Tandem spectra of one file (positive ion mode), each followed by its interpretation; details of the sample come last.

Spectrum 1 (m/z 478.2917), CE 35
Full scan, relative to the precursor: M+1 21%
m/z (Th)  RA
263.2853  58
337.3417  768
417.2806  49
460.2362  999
Ion formula probably C23H45NO7P+. This scan alone may not settle the call. Some main peaks are unassigned, so the spectrum may be mixed. Eluted at 4780 s.

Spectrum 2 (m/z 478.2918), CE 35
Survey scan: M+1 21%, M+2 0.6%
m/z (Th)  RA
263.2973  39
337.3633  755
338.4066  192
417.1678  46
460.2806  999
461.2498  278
Ion formula probably C23H45NO7P+. This scan alone may not settle the call. Eluted at 4782 s.

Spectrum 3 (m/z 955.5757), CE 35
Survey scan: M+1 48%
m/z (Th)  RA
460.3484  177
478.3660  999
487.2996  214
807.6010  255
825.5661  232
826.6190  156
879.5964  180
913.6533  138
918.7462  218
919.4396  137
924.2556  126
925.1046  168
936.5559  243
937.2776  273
Tentatively the lipid LPE 18:2 (C23H44NO7P, [2M+H]+). Another ion of the same compound would help confirm this. Eluted at 4781 s.
Peak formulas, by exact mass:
  807.6010: C44H89O8P2+
  826.6190: C43H89NO11P+
  936.5559: C46H86N2O13P2+•

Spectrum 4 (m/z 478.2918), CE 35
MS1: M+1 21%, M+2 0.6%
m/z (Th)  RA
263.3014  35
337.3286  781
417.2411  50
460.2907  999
Ion formula probably C23H45NO7P+. This scan alone may not settle the call. Some main peaks are unassigned, so the spectrum may be mixed. Eluted at 4781 s.

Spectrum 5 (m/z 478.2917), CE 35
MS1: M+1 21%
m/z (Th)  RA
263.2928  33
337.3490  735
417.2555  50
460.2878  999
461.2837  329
Ion formula probably C23H45NO7P+. This scan alone may not settle the call. Some main peaks are unassigned, so the spectrum may be mixed. Eluted at 4780 s.

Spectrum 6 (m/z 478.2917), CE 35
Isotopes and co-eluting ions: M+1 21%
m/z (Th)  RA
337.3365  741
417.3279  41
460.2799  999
Ion formula probably C23H45NO7P+. This scan alone may not settle the call. Eluted at 4778 s.

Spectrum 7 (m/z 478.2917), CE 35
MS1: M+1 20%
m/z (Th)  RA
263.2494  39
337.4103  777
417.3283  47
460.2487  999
Ion formula probably C23H45NO7P+. This scan alone may not settle the call. Some main peaks are unassigned, so the spectrum may be mixed. Eluted at 4783 s.

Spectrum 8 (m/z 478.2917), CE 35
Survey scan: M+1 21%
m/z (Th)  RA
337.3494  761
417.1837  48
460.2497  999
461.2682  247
Ion formula probably C23H45NO7P+. This scan alone may not settle the call. Some main peaks are unassigned, so the spectrum may be mixed. Eluted at 4778 s.

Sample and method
Listed for the study as a whole: Petroselinum crispum, blank sample
Mass spectrometer: LTQ-FT (Thermo Fisher Scientific)
Sample: tissue: root; organism: Petroselinum crispum; treatment: cultivation shelf grown, 34S labeled; cultivar: Paramount
Study: LC-MS analysis of parsley
Accession: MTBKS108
